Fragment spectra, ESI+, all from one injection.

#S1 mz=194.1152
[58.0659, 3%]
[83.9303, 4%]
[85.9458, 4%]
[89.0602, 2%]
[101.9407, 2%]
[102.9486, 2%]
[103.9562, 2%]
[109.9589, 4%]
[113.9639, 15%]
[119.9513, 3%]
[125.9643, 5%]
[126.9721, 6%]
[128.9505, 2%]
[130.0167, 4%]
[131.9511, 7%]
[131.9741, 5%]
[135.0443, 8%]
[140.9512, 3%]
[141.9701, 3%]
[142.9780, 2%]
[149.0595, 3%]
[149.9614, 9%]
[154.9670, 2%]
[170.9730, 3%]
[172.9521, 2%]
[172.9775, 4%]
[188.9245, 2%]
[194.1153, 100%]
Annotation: Likely inorganic or metal-containing ion. A better scan would help confirm this. (p = 0.78). Observed at 2.7 min.

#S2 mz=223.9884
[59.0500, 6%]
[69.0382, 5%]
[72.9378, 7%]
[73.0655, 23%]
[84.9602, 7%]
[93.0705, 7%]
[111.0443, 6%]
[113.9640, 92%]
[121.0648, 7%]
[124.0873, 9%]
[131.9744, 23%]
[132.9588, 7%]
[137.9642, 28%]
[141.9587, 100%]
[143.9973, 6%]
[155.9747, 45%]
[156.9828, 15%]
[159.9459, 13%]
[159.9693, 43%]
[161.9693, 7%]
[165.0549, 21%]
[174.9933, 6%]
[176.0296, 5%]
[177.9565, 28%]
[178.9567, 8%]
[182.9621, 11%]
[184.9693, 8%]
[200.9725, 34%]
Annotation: Likely inorganic or metal-containing ion. (p = 0.80). Observed at 2.7 min.

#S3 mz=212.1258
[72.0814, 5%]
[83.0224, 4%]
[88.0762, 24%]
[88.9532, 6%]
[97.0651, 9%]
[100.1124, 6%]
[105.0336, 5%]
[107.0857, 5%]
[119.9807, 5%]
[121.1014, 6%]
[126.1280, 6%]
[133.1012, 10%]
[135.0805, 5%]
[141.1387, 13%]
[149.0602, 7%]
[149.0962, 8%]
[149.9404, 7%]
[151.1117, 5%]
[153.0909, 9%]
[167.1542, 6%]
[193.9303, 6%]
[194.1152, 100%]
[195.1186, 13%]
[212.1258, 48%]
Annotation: Mass differences fit H2O to 194.1152. Formula candidates: C9H19NNaO3+ 0.17. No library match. Observed at 2.7 min.

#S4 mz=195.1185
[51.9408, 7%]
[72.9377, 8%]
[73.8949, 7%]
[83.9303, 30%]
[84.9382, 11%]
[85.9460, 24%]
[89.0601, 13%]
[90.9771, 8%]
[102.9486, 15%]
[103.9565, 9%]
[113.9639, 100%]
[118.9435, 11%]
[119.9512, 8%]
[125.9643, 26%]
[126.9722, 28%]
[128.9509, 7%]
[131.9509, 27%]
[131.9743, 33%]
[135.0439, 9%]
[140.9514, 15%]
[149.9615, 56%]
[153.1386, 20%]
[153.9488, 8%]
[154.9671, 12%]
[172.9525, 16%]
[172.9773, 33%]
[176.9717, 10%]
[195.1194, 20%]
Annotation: Likely inorganic or metal-containing ion. (p = 0.80). Observed at 2.7 min.

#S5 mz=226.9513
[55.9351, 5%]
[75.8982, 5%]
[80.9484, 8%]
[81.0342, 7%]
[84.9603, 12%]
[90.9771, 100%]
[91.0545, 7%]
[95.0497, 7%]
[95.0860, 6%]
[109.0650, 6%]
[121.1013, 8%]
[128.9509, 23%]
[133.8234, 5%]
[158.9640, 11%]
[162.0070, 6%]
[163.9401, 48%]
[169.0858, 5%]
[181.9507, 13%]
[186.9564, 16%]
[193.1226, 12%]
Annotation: Likely inorganic or metal-containing ion. (p = 0.80). Observed at 2.8 min.

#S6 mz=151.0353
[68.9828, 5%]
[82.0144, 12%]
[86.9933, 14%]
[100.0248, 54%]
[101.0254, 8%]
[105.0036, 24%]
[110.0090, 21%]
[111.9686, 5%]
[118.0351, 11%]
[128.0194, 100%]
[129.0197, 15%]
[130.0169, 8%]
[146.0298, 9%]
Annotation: Probably not a sample metabolite as such: magnesium adduct ion, MgC5H7N2O2+. (p = 0.79). Observed at 2.8 min.

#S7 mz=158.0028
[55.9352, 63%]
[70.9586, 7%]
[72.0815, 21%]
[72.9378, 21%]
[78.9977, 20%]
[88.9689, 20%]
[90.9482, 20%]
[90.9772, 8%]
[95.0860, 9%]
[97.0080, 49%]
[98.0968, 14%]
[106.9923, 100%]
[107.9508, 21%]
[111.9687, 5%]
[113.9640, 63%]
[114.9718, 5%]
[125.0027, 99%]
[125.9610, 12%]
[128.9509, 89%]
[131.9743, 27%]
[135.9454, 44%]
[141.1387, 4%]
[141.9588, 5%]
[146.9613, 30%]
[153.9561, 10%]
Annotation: Probably not a sample metabolite as such: iron adduct ion, FeC5H10O2+. A better scan would help confirm this. (p = 0.95). Observed at 2.8 min.

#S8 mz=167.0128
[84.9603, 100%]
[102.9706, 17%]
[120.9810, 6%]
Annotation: Likely inorganic or metal-containing ion. (p = 0.80). Observed at 2.8 min.

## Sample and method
MS platform: Q Exactive
Study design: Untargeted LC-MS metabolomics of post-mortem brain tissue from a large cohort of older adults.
This injection: run type: blank
Project: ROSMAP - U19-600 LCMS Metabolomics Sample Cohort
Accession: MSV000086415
